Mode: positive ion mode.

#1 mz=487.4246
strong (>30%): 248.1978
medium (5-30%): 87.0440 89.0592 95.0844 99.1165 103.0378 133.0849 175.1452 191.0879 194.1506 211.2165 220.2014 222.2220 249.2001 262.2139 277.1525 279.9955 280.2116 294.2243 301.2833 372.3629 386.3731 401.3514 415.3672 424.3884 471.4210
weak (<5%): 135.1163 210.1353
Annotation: Small ions: 99.1165 C7H15+, 89.0592 C4H9O2+, 87.0440 C4H7O2+. No confident formula. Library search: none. RT 6.0 min.

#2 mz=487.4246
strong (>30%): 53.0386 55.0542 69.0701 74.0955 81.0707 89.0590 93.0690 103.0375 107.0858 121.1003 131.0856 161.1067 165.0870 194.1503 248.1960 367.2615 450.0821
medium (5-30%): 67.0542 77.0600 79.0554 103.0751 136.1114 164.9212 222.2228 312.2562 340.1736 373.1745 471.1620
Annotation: Small ions: 161.1067 C10H13N2+, 136.1114 C9H14N+, 131.0856 C10H11+, 121.1003 C9H13+, 107.0858 C8H11+, 93.0690 C7H9+, 89.0590 C4H9O2+, 81.0707 C6H9+, 77.0600 C3H9O2+, 74.0955 C4H12N+, 69.0701 C5H9+, 67.0542 C5H7+, 55.0542 C4H7+, 53.0386 C4H5+. No confident formula. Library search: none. RT 6.0 min.

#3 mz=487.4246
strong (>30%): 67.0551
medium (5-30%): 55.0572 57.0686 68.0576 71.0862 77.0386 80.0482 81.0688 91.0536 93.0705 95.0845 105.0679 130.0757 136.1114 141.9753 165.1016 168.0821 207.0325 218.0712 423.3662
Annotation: Small ions: 136.1114 C9H14N+, 93.0705 C7H9+, 91.0536 C7H7+, 77.0386 C6H5+, 71.0862 C5H11+. No confident formula. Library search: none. RT 6.0 min.

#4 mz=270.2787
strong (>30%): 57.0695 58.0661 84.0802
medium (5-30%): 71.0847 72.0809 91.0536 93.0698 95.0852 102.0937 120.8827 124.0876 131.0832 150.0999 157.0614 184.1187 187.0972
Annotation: The ion is C17H36NO+. RT 6.0 min.

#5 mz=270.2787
strong (>30%): 58.0657 [C3H8N+]
medium (5-30%): 70.0652 [C4H8N+] 77.0373 84.0807 [C5H10N+] 105.0529 116.0461 129.0685 134.0684 157.0762
weak (<5%): 148.0884
Annotation: Best ion formula, uncertain: C17H36NO+. (p = 0.78). RT 6.0 min.

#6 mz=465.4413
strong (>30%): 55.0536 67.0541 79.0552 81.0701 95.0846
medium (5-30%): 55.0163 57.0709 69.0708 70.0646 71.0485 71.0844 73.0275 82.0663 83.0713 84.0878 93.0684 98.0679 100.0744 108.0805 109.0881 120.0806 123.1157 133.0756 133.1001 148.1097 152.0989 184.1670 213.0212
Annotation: Formula candidates: C29H57N2O2+ (55% of fragment height). The first would be C29H56N2O2 as [M+H]+. Under C29H57N2O2+: main product ions: 133.0756 C8H9N2+, 120.0806 C8H10N+, 108.0805 C7H10N+, 95.0846 C7H11+, 81.0701 C6H9+, 79.0552 C6H7+, 73.0275 C3H5O2+, 71.0485 C4H7O+, 70.0646 C4H8N+, 69.0708 C5H9+, 67.0541 C5H7+, 55.0536 C4H7+. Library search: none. RT 6.0 min.

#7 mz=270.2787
strong (>30%): 270.2776 [C17H36NO+ precursor]
medium (5-30%): 57.0695 [C4H9+] 58.0650 [C3H8N+] 102.0903 [C5H12NO+] 145.0984
weak (<5%): 71.0842 84.0806 [C5H10N+] 97.1004 [C7H13+] 106.0841 121.0642 169.0731 187.1114 188.1110 190.0154 197.1279 209.8725 211.9462 212.2397 213.1175 255.1753
Annotation: Best ion formula, uncertain: C17H36NO+. (p = 0.70). RT 6.0 min.

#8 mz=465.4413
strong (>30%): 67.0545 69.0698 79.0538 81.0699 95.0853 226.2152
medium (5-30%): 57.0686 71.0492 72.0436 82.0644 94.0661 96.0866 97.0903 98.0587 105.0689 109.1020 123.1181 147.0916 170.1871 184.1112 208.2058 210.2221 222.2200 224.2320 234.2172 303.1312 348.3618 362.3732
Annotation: Formula candidates: C29H57N2O2+ (72% of fragment height). Under C29H57N2O2+: fragment formulas: 348.3618 C24H46N+, 226.2152 C14H28NO+, 210.2221 C14H28N+, 208.2058 C14H26N+, 147.0916 C9H11N2+, 109.1020 C8H13+, 105.0689 C8H9+, 95.0853 C7H11+, 82.0644 C5H8N+, 81.0699 C6H9+, 79.0538 C6H7+, 72.0436 C3H6NO+, 71.0492 C4H7O+, 69.0698 C5H9+, 67.0545 C5H7+. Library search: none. RT 6.0 min.

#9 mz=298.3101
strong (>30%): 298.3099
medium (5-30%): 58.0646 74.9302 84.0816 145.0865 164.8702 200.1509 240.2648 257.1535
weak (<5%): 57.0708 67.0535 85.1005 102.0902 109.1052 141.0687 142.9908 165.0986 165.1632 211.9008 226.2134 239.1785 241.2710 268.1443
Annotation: C19H40NO+; most likely C19H39NO as [M+H]+. No structure assigned. RT 6.0 min.

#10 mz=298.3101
strong (>30%): 57.0699 [C4H9+] 58.0649 [C3H8N+] 84.0806 [C5H10N+]
medium (5-30%): 67.0531 71.0720 79.0573 81.0681 88.0212 102.0895 136.8787 149.1051 171.0536 173.0799 185.0807 190.0943 195.0787 215.0673 242.1501 298.3102 [C19H40NO+ precursor]
Annotation: Best ion formula, uncertain: C19H40NO+. (p = 0.79). RT 6.1 min.

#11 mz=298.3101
strong (>30%): 57.0696 [C4H9+] 58.0657 [C3H8N+] 72.0803 [C4H10N+] 77.0371 102.0327 186.0911
medium (5-30%): 51.9383 54.0344 [C3H4N+] 55.0522 65.0391 [C5H5+] 78.0454 97.0767 106.0666 134.1644 183.0978
Annotation: C19H40NO+; most likely C19H39NO as [M+H]+. No structure assigned. (p = 0.81). RT 6.1 min.

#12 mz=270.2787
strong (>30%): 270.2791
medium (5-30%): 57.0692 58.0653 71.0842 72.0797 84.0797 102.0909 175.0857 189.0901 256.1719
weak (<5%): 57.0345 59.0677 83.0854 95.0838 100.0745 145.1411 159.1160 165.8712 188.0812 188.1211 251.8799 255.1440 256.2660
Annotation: The ion is C17H36NO+. A better scan would help confirm this. RT 6.1 min.

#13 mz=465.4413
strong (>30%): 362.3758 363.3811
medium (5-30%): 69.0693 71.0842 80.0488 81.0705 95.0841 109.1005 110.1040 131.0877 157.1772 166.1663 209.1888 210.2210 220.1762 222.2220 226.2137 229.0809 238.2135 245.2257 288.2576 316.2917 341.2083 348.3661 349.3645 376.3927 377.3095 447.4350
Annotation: Small ions: 109.1005 C8H13+, 81.0705 C6H9+, 80.0488 C5H6N+, 69.0693 C5H9+. No confident formula. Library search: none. RT 6.1 min.

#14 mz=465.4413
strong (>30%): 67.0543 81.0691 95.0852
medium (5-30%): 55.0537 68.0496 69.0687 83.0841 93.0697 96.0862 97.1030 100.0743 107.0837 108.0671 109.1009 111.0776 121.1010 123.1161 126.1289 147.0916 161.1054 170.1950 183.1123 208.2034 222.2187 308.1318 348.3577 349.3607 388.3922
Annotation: Small ions: 147.0916 C9H11N2+, 123.1161 C9H15+, 121.1010 C9H13+, 109.1009 C8H13+, 95.0852 C7H11+, 93.0697 C7H9+, 81.0691 C6H9+, 68.0496 C4H6N+, 67.0543 C5H7+, 55.0537 C4H7+. Formula candidates: C29H57N2O2+ (51% of fragment height). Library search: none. RT 6.1 min.

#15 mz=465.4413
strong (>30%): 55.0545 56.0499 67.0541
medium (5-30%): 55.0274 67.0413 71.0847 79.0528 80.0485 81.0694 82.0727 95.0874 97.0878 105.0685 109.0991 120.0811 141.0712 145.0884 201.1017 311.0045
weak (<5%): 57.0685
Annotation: Small ions: 120.0811 C8H10N+, 81.0694 C6H9+, 71.0847 C5H11+, 67.0541 C5H7+, 56.0499 C3H6N+, 55.0545 C4H7+. Formula candidates: C29H57N2O2+ (61% of fragment height). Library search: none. RT 6.1 min.

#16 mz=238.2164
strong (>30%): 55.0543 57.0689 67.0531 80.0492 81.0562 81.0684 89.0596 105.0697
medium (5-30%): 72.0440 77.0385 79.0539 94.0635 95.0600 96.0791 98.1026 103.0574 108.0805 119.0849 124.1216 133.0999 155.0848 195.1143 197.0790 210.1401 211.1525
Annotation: The ion is C15H28NO+. RT 6.1 min.

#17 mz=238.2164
strong (>30%): 53.0378 [C4H5+] 80.0499 [C5H6N+] 93.0572 [C6H7N+•] 117.0678 131.0870 211.0934
medium (5-30%): 51.0226 [C4H3+] 56.0575 67.0410 67.0535 [C5H7+] 68.0507 70.0656 [C4H8N+] 71.0850 [C5H11+] 72.0442 [C3H6NO+] 77.0396 79.0559 91.0546 [C7H7+] 98.0580 128.0609 141.0695 153.0689 155.0833 172.1222 181.0861 183.0906 199.1040 210.0437
Annotation: Best ion formula, uncertain: C15H28NO+. (p = 0.81). RT 6.1 min.

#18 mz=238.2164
strong (>30%): 53.0393 [C4H5+] 60.9931 72.9382 77.0372 80.0492 [C5H6N+] 103.0537 [C8H7+] 115.0555 153.0696 179.0821
medium (5-30%): 65.0383 [C5H5+] 129.0655 165.0730 170.0707
Annotation: Best ion formula, uncertain: C15H28NO+. (p = 0.71). RT 6.1 min.

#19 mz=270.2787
strong (>30%): 57.0695 [C4H9+] 58.0657 [C3H8N+] 72.0799 [C4H10N+] 84.0809 [C5H10N+]
medium (5-30%): 70.0654 [C4H8N+] 71.0729 85.0492 96.9223 106.0868 120.8844 156.0934 186.1008 187.0776 198.0667 212.2346 214.0820 229.1437 256.0729
weak (<5%): 130.0717 146.0992 182.1067
Annotation: [M+H]+ of C17H35NO; a weak lead is 4-tridecylmorpholine, CCCCCCCCCCCCCN1CCOCC1 or something close to it. A better scan would help confirm this. (p = 0.66). RT 6.1 min.
Ranked candidates for C17H35NO [M+H]+: 4-tridecylmorpholine, CCCCCCCCCCCCCN1CCOCC1, p=0.66; 4-(11-methyldodecyl)morpholine, CC(C)CCCCCCCCCCN1CCOCC1, p=0.03; other, p=0.31

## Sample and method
Species: Tunicata
Acquired on: 6545 Q-TOF LC/MS
Preparation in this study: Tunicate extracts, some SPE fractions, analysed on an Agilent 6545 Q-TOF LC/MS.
Material: tunicate
Method: Agilent 6545 Q-TOF LC/MS
Data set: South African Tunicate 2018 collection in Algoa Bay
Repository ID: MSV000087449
